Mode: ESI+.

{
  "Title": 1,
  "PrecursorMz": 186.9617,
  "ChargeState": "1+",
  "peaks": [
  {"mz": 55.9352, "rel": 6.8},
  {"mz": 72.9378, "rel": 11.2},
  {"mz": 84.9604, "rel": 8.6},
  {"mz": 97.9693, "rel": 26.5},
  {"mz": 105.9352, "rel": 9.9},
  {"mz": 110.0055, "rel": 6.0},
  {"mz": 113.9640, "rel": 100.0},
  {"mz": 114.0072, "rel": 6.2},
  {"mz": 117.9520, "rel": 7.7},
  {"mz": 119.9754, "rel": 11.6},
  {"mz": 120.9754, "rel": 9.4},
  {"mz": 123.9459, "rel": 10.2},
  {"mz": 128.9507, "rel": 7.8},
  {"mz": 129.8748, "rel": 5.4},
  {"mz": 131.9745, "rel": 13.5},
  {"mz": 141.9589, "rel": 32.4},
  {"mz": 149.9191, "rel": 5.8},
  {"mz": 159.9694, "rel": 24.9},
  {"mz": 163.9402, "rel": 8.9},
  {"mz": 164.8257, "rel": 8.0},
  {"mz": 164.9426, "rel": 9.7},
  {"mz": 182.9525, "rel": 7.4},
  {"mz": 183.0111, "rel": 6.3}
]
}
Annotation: Reads as inorganic or metal-containing ion. tR 219 s.

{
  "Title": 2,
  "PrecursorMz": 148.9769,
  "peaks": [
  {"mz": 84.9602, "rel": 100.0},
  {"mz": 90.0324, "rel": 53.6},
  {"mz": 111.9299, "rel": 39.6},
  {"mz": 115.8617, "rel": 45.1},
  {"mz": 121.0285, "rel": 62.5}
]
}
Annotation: Reads as inorganic or metal-containing ion. tR 241 s.

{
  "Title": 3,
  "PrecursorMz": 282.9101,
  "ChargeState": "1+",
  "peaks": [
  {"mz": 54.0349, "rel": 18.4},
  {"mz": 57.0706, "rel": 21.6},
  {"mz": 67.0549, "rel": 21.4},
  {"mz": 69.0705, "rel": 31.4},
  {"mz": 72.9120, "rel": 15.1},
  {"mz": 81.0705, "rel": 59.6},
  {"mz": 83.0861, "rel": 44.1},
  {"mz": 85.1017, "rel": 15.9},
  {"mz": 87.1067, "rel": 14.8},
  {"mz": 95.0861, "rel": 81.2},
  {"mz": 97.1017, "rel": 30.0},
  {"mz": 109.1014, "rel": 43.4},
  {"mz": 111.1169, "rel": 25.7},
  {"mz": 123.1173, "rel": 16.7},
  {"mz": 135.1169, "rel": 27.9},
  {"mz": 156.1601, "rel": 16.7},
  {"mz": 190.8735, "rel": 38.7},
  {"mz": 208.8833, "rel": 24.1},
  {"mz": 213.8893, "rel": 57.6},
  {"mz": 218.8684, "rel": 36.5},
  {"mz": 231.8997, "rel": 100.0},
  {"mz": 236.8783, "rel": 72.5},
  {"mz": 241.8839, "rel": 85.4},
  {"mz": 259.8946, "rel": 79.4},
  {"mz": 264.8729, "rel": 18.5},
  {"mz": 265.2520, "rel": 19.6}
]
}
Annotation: Reads as inorganic or metal-containing ion. tR 242 s.

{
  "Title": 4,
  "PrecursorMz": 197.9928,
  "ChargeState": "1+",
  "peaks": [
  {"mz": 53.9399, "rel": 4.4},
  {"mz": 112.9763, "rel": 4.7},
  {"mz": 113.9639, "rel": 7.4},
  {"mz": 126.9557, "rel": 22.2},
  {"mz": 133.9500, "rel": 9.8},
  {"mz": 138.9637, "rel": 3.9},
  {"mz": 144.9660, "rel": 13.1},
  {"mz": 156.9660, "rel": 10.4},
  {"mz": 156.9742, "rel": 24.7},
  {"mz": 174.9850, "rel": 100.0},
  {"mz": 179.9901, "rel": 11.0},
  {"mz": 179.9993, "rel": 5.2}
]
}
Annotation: Reads as inorganic or metal-containing ion. tR 244 s.

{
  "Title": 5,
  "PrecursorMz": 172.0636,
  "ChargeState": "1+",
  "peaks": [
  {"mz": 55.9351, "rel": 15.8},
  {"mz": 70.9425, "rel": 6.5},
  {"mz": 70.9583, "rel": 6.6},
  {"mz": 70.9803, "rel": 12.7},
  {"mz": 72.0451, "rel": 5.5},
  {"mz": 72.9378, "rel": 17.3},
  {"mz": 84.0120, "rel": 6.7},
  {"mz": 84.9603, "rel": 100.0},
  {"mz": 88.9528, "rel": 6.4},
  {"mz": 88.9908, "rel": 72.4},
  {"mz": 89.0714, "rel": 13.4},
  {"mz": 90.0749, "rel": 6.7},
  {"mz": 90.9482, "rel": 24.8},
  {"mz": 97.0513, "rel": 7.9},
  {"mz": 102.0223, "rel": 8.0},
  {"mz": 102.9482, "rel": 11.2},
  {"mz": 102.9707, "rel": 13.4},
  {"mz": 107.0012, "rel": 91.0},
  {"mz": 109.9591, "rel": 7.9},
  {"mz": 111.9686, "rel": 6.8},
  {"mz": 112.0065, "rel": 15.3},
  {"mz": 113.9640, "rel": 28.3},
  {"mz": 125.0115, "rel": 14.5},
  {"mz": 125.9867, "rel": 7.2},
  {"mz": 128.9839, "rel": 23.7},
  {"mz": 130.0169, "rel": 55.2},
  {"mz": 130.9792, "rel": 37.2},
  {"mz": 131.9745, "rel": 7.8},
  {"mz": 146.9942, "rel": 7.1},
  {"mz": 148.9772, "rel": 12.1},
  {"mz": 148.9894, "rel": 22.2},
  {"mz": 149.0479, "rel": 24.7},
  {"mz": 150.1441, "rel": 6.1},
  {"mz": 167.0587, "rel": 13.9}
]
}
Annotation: Likely calcium adduct ion: CaC4H12N4O+. tR 265 s.

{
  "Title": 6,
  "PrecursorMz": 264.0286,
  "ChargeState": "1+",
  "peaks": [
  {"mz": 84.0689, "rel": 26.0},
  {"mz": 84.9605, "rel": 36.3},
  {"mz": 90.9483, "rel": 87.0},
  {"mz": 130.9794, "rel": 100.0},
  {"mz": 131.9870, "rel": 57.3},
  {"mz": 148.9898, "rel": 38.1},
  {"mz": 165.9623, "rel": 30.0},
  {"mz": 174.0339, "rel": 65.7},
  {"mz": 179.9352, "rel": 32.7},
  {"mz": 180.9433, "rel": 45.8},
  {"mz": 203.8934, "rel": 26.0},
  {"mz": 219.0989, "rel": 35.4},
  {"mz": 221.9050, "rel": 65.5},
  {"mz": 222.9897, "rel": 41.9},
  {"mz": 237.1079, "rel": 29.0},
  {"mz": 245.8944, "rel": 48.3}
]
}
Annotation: Reads as inorganic or metal-containing ion. tR 267 s.

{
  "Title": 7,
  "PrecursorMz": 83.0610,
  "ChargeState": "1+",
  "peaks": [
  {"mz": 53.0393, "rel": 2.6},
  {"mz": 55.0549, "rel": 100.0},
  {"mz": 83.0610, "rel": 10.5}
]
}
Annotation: Composition C4H7N2+; not identified further. tR 300 s.

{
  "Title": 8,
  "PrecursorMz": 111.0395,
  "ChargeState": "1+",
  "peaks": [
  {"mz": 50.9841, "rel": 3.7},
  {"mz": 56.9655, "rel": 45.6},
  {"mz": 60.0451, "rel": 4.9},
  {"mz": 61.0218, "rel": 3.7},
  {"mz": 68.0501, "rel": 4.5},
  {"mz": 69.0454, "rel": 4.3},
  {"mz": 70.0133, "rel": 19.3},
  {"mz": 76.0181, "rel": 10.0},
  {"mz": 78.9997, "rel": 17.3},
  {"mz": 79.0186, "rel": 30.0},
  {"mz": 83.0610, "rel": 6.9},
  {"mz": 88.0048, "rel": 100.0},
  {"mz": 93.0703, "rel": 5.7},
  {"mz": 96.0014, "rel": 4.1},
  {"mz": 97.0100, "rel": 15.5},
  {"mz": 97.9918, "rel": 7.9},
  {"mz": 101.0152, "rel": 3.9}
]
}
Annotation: No confident formula. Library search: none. tR 311 s.

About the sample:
MS platform: Q Exactive
Sample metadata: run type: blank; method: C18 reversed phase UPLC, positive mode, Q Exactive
Title: Massive Cotton pos gutcontent faeces
Accession: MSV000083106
